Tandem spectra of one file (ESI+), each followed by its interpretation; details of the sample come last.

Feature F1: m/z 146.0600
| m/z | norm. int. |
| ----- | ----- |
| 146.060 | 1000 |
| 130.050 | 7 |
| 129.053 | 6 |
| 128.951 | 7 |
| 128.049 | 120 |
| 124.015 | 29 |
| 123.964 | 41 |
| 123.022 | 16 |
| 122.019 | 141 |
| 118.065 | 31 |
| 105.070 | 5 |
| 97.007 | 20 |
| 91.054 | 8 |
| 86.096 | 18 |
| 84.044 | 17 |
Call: Neutral losses: H2O to 128.049, CO to 118.065. Fragment formulas: 128.049 C9H6N+, 118.065 C8H8N+. The ion is C9H8NO+. It comes off at 3.2 min.

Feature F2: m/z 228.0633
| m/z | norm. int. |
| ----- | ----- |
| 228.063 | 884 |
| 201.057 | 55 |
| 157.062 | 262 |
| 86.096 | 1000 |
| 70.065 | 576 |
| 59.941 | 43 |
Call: The ion is C11H11NNaO3+. Another ion of the same compound would help confirm this. It comes off at 3.2 min.

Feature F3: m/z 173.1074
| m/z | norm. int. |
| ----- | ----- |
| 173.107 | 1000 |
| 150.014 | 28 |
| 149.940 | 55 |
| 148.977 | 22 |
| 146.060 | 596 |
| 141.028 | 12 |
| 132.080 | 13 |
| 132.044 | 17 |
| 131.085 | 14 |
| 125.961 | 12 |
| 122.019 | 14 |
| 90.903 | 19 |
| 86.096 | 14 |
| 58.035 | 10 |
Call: Reads as inorganic or metal-containing ion. This scan alone may not settle the call. It comes off at 3.2 min.

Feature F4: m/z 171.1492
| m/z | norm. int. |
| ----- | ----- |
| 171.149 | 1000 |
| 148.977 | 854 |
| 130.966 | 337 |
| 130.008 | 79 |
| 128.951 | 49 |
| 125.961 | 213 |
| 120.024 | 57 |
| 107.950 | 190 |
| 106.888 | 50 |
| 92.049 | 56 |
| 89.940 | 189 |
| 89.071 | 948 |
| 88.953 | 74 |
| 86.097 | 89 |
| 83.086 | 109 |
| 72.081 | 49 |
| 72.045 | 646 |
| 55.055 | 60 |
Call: [M+H]+ of C9H18N2O; best candidate, uncertain: 3-Cyclohexyl-1,1-dimethylurea, CN(C)C(=O)NC1CCCCC1. It comes off at 3.2 min.

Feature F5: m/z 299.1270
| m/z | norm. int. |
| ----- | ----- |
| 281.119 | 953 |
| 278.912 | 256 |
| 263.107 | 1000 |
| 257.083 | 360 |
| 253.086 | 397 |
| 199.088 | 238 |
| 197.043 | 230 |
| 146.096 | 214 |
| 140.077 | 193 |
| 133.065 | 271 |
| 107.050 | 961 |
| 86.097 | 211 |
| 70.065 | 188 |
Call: Neutral losses: C2H6O to 253.086. Small ions: 146.096 C10H12N+, 107.050 C7H7O+, 86.097 C5H12N+, 70.065 C4H8N+. No confident formula. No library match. It comes off at 3.3 min.

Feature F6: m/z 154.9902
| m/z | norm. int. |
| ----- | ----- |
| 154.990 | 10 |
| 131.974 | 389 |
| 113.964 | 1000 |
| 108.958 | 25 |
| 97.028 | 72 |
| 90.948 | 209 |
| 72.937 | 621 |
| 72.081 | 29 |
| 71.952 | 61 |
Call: Reads as inorganic or metal-containing ion. It comes off at 3.3 min.

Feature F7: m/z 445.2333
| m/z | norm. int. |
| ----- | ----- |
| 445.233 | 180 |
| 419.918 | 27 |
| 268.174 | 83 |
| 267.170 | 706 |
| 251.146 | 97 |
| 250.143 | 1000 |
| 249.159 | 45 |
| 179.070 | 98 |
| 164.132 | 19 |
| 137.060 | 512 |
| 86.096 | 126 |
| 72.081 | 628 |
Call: Peaks explained: 267.170 C14H23N2O3+, 250.143 C14H20NO3+. [M+H]+ of C24H32N2O6; best candidate, uncertain: JBIR-94, COc1cc(CCC(=O)NCCCCNC(=O)CCc2ccc(O)c(OC)c2)ccc1O. Likely class: Phenols. It comes off at 3.4 min.
Ranked candidates for C24H32N2O6 [M+H]+: JBIR-94, COc1cc(CCC(=O)NCCCCNC(=O)CCc2ccc(O)c(OC)c2)ccc1O: 0.70; something else: 0.30

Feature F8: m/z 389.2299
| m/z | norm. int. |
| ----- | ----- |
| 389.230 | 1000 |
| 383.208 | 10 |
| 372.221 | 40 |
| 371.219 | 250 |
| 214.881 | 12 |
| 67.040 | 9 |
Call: Neutral losses: H2O to 371.219. Likely formula C21H34O5 ([M+Na]+, ion C21H34NaO5+). It comes off at 3.5 min.
Ranked candidates for C21H34O5 [M+Na]+: Arbaprostil, CCCCCC(C)(O)C=CC1C(O)CC(=O)C1CC=CCCCC(=O)O: 0.40; 15(R)-15-methyl Prostaglandin D2, CCCCCC(C)(O)C=CC1C(=O)CC(O)C1CC=CCCCC(=O)O: 0.08; CCCCC(C)C(O)C=CC1C(O)CC(=O)C1CC=CCCCC(=O)O: 0.08; something else: 0.44

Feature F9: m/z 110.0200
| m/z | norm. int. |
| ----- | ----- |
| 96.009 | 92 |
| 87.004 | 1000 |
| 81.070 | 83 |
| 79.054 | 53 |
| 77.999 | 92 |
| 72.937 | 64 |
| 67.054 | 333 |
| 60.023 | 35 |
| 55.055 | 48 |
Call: Probably not a sample metabolite as such: magnesium adduct ion, MgC2H4N3O+. This scan alone may not settle the call. It comes off at 3.5 min.

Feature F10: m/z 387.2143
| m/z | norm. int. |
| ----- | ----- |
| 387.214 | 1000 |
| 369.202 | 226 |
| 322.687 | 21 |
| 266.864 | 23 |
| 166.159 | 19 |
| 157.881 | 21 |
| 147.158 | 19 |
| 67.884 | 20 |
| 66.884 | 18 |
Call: Best ion formula, uncertain: C21H32NaO5+. It comes off at 3.5 min.

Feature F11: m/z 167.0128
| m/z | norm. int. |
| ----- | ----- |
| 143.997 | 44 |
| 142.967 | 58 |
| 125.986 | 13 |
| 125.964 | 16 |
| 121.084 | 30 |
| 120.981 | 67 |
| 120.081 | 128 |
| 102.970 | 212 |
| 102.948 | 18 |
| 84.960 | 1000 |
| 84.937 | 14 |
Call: Probably not a sample metabolite as such: calcium adduct ion, CaC5H7N2O2+. It comes off at 3.5 min.

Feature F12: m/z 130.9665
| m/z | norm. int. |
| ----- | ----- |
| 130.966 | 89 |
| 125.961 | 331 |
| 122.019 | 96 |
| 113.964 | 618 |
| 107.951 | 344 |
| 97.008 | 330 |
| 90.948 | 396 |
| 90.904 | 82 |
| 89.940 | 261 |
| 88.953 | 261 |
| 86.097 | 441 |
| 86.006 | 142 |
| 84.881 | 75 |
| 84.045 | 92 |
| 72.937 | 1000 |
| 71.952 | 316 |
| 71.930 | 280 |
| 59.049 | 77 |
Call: Probably not a sample metabolite as such: iron adduct ion, FeC2H5NO2+. It comes off at 3.5 min.

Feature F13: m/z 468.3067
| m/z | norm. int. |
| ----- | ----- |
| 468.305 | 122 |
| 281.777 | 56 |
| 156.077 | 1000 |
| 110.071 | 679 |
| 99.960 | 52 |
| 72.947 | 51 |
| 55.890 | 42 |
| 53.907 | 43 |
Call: Best ion formula, uncertain: C24H42N3O6+. Likely class: Carboxylic acids and derivatives. It comes off at 3.6 min.
Ranked candidates for C24H41N3O6 [M+H]+: CCCCCCCCC1OOC(CCCCCCCC(=O)NC(Cc2cnc[nH]2)C(=O)O)O1 (in silico): 0.11; something else: 0.89

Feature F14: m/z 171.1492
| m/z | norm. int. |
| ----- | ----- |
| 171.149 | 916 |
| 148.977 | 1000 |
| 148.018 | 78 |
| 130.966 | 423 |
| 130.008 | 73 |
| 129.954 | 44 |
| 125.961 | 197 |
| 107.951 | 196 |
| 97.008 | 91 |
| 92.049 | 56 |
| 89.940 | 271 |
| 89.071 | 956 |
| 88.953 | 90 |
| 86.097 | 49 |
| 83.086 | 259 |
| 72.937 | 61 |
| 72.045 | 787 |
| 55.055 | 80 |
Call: Peaks explained: 89.071 C3H9N2O+, 72.045 C3H6NO+. Best ion formula, uncertain: C9H19N2O+. It comes off at 3.6 min.

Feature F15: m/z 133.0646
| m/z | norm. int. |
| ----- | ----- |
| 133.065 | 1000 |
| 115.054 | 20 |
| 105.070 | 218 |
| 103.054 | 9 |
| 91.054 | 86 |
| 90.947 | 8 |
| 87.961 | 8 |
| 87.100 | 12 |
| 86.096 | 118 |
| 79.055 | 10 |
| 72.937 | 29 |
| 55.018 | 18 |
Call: Neutral losses: CO to 105.070, C2H2O to 91.054. Small ions: 115.054 C9H7+, 105.070 C8H9+, 91.054 C7H7+, 86.096 C5H12N+, 55.018 C3H3O+. No confident formula. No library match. It comes off at 3.6 min.

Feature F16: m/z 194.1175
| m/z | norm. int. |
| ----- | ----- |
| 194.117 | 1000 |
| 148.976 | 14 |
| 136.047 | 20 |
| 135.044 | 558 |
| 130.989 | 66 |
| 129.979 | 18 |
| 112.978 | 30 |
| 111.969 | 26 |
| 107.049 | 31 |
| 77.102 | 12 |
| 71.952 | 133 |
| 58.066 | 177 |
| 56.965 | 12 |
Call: Neutral losses: C3H9N to 135.044. Likely formula C11H16NO2 ([M]+, ion C11H16NO2+). It comes off at 3.7 min.
Ranked candidates for C11H16NO2 [M]+: (4-carboxyphenyl)methyl-trimethylazanium, C[N+](C)(C)Cc1ccc(C(=O)O)cc1: 0.48; (3-carboxyphenyl)methyl-trimethylazanium, C[N+](C)(C)Cc1cccc(C(=O)O)c1: 0.03; something else: 0.49

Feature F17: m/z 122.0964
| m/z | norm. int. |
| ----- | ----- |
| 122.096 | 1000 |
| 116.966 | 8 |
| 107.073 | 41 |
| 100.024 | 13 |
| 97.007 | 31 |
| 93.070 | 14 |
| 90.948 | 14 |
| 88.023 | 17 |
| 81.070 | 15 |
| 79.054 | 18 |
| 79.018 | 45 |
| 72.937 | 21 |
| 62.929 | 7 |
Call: The ion is C8H12N+. It comes off at 3.7 min.

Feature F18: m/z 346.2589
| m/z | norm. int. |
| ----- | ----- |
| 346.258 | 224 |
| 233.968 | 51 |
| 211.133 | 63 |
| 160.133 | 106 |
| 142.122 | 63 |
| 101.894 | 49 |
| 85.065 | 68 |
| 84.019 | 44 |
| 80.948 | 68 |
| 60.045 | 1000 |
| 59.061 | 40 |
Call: Best ion formula, uncertain: C18H36NO5+. This scan alone may not settle the call. It comes off at 3.8 min.

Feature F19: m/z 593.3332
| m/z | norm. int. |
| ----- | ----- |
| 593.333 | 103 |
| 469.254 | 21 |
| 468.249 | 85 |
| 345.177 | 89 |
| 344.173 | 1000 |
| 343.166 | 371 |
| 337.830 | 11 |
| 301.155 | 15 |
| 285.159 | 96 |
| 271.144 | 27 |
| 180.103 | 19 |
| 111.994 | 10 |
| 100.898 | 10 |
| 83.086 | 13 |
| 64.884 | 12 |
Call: Likely formula C33H44N4O6 ([M+H]+, ion C33H45N4O6+). Likely class: Tetrapyrroles and derivatives. It comes off at 3.8 min.
Ranked candidates for C33H44N4O6 [M+H]+: CCC1=C(C)C(Cc2[nH]c(C=C3N=C(CC4NC(=O)C(C)C4CC)C(C)=C3CCC(=O)O)c(CCC(=O)O)c2C)NC1=O (in silico): 0.16; something else: 0.84

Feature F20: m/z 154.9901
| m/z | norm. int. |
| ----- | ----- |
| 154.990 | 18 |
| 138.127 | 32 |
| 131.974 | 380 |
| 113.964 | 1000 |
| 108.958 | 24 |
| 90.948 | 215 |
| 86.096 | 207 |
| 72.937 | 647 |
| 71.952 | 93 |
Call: Reads as inorganic or metal-containing ion. It comes off at 3.9 min.

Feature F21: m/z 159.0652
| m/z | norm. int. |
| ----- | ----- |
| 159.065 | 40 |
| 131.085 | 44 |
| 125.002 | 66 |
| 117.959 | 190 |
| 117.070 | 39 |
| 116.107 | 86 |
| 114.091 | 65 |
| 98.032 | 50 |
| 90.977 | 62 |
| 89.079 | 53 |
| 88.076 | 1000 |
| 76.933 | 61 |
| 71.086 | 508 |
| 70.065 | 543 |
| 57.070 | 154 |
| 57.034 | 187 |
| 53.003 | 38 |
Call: Reads as inorganic or metal-containing ion. This scan alone may not settle the call. It comes off at 3.9 min.

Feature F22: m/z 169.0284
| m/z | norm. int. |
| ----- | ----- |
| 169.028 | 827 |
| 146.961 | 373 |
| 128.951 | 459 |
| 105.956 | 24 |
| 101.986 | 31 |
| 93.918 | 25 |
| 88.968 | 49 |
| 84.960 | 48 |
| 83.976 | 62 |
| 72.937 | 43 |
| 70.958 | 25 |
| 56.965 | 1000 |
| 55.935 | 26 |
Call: Reads as inorganic or metal-containing ion. It comes off at 3.9 min.

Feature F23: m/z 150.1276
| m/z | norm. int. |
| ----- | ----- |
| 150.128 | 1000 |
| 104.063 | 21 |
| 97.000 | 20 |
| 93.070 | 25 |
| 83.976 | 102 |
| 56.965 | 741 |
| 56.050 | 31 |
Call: Best ion formula, uncertain: C10H16N+. It comes off at 3.9 min.

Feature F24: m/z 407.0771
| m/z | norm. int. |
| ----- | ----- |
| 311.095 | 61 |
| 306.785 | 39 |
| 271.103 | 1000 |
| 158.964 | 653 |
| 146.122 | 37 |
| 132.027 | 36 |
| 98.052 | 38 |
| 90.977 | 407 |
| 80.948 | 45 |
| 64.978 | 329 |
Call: Reads as inorganic or metal-containing ion. It comes off at 4.0 min.

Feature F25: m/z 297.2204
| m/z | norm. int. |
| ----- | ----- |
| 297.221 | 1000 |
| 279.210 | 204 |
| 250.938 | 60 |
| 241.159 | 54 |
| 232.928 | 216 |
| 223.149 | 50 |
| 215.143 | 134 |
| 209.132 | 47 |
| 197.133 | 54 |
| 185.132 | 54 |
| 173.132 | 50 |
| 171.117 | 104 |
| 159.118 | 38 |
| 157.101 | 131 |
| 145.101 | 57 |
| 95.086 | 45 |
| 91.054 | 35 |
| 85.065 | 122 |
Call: Neutral losses: H2O to 279.210, C4H8 to 241.159. The ion is C21H29O+. Likely class: Steroids and steroid derivatives. It comes off at 4.0 min.
Ranked candidates: CC(=O)C1CCC2C3=CC=C4C=CCCC4(C)C3CCC12C as [M+H]+: 0.34; 7-Dehydropregnenolone, CC(=O)C1CCC2C3=CC=C4CC(O)CCC4(C)C3CCC12C as [M+H-H2O]+: 0.18; something else: 0.48

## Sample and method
Species: Rattus norvegicus
Mass spectrometer: Q Exactive
Sample: setting: site NY; extract: 50% MeOH; material: cecum; method: C18 reverse phase, positive mode, Q Exactive
Dataset: CMI - SEED - Cecum Metabolomics
